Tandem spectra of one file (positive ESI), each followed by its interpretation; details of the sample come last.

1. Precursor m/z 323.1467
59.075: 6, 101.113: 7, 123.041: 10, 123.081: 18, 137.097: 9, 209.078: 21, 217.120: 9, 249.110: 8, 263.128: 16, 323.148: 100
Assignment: Main product ions: 263.128 C15H19O4+, 217.120 C12H18NaO2+, 123.081 C8H11O+, 123.041 C5H8NaO2+. Best ion formula, uncertain: C15H24NaO6+. RT = 4.0 min

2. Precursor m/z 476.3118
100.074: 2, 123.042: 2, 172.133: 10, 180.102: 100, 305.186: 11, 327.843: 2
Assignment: Best ion formula, uncertain: C26H42N3O5+. RT = 4.1 min

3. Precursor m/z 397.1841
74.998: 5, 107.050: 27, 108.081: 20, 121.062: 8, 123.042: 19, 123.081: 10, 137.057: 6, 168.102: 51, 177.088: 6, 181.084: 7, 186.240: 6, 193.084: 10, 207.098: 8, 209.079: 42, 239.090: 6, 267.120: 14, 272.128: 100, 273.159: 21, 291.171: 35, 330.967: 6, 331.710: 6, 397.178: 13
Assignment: Small ions: 123.081 C8H11O+, 108.081 C7H10N+, 107.050 C7H7O+. RT = 4.2 min

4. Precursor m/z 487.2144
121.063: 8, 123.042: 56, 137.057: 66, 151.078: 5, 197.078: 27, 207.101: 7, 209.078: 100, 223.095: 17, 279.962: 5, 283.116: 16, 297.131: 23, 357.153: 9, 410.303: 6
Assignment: Candidate ion formulas, none certain: C21H36NaO11+ (score 0.50, explains 84%). If right, neutral C21H36O11, [M+Na]+. RT = 4.3 min

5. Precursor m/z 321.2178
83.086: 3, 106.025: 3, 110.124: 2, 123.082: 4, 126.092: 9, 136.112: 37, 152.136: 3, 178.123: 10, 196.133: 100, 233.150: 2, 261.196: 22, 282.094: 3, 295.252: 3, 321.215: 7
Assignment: Best ion formula, uncertain: C18H29N2O3+. RT = 4.3 min

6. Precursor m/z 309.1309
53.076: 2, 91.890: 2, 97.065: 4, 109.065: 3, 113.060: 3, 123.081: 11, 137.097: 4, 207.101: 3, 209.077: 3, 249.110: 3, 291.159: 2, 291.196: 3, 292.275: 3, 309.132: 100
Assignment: Best ion formula, uncertain: C14H22NaO6+. RT = 4.8 min.
Possible structures for C14H22O6 [M+Na]+ (probability): 10% Botcinin H, CC(=O)OC1C(C)C(=O)OC2C(C)C(O)C(C)OC12C; 7% C=CCOC1OC(C)C2OC(C)(C)OC2C1OC(C)=O; 5% C=C(C)C(=O)OCCOCCOCCOC(=O)C(=C)C; 78% something else

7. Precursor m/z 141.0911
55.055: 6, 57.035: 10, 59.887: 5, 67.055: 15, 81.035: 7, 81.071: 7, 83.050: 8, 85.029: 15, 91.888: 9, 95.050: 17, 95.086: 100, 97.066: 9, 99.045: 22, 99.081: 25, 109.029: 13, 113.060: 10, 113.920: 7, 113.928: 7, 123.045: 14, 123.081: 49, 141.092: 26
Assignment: Assigned ions: 123.081 C8H11O+, 99.081 C6H11O+, 99.045 C5H7O2+, 95.086 C7H11+, 95.050 C6H7O+, 85.029 C4H5O2+. Ion C8H13O2+, likely [M+H]+ of C8H12O2; structure open. RT = 5.0 min

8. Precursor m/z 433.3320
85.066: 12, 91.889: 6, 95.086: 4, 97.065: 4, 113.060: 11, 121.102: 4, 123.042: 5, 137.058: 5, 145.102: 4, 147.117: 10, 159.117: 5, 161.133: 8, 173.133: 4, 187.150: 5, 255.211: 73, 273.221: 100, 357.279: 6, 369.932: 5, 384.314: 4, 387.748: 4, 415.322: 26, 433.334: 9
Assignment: Tentatively Barbourgenin, CC1C2C(CC3C4CCC5CC(O)CCC5(C)C4CCC32C)OC12CCC(CO)CO2 or a related isomer (C27H44O4, [M+H]+). RT = 6.4 min.
Possible structures for C27H44O4 [M+H]+ (probability): 5% Barbourgenin, CC1C2C(CC3C4CCC5CC(O)CCC5(C)C4CCC32C)OC12CCC(CO)CO2; 5% CC1C2C(CC3C4CCC5CC(O)CCC5(C)C4CCC32C)OC12CCC(C)(O)CO2; 4% CC1COC2(OC3CC4C5CCC6CC(O)CCC6(C)C5CCC4(C)C3C2C)C(O)C1; 3% CC1COC(C2(O)OC3CC4C5CCC6CC(O)CCC6(C)C5CCC4(C)C3C2C)C1; 83% something else

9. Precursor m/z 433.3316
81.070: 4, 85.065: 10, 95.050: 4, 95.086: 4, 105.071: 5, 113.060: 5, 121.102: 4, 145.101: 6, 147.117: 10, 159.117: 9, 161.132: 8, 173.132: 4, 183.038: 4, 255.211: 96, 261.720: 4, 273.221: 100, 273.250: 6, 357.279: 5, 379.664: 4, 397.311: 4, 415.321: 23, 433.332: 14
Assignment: Fragments: 415.321 C27H43O3+, 273.221 C19H29O+, 255.211 C19H27+. Tentatively Barbourgenin, CC1C2C(CC3C4CCC5CC(O)CCC5(C)C4CCC32C)OC12CCC(CO)CO2 or a related isomer (C27H44O4, [M+H]+). RT = 6.8 min.
Possible structures for C27H44O4 [M+H]+ (probability): 5% Barbourgenin, CC1C2C(CC3C4CCC5CC(O)CCC5(C)C4CCC32C)OC12CCC(CO)CO2; 5% CC1C2C(CC3C4CCC5CC(O)CCC5(C)C4CCC32C)OC12CCC(C)(O)CO2; 4% CC1COC2(OC3CC4C5CCC6CC(O)CCC6(C)C5CCC4(C)C3C2C)C(O)C1; 3% CC1COC(C2(O)OC3CC4C5CCC6CC(O)CCC6(C)C5CCC4(C)C3C2C)C1; 83% something else

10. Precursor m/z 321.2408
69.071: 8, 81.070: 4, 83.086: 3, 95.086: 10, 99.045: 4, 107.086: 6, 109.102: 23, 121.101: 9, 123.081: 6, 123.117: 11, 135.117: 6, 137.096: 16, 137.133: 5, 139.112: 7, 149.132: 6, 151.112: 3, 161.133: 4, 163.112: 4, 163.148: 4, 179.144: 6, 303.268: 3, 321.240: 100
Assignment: Best ion formula, uncertain: C18H34NaO3+. The call may need more than this one scan. RT = 7.1 min

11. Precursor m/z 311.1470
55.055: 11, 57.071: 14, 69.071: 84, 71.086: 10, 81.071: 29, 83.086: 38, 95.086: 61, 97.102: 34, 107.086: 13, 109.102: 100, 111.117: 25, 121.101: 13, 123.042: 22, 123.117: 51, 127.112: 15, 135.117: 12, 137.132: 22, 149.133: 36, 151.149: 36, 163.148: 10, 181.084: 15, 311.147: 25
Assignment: Peaks explained: 123.117 C9H15+, 109.102 C8H13+, 95.086 C7H11+, 69.071 C5H9+. Ion C14H24NaO6+, likely [M+Na]+ of C14H24O6; structure open. RT = 7.5 min

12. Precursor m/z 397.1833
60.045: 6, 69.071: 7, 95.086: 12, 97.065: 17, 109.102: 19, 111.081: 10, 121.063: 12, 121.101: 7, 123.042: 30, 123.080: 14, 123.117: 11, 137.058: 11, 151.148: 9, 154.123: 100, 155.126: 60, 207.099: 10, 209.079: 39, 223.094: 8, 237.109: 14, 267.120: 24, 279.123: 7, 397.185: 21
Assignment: Small ions: 154.123 C9H16NO+, 123.080 C8H11O+, 109.102 C8H13+, 97.065 C6H9O+, 95.086 C7H11+. RT = 8.0 min

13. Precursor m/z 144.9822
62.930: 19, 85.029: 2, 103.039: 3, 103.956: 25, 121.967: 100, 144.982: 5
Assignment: Reads as inorganic or metal-containing ion. RT = 8.1 min

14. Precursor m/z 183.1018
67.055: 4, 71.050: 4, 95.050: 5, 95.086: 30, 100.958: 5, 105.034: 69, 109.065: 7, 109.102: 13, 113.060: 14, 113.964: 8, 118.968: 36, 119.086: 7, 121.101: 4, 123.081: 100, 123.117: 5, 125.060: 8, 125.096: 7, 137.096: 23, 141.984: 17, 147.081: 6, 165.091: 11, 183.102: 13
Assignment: Ion C10H15O3+, likely [M+H]+ of C10H14O3; structure open. RT = 9.0 min

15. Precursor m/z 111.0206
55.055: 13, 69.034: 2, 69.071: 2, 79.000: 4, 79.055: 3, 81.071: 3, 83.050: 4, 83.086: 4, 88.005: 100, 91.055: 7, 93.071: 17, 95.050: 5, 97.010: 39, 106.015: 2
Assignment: Unassigned. RT = 9.2 min

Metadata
Source: Homo sapiens
MS platform: Q Exactive
Preparation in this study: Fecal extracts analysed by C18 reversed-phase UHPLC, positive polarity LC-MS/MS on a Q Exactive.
Time: day 10
Material: feces
Method: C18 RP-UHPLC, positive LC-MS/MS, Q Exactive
Project: SEED - Hyperbaric Follow-Up Nov 2020
Tags: human, fecal
Repository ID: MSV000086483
